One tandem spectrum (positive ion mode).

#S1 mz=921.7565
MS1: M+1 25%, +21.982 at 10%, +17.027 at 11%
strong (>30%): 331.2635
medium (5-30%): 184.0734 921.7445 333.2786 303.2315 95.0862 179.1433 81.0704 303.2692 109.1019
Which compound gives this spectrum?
Low-mass fragments fit 109.1019 C8H13+, 95.0862 C7H11+, 81.0704 C6H9+. Formula: undetermined. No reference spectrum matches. It comes off at 760 s.

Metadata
Organism: Danio rerio
Acquired on: Thermo Q Exactive HF-X Orbitrap
Sample metadata: method: reversed phase C18, positive/negative switching, lipidomics; material: muscle; genotype: wild type; time: 4 weeks; chromatography: Reversed phase; ACQUITY UPLC BEH C18 (100 x 2.1mm,1.7um)
Dataset: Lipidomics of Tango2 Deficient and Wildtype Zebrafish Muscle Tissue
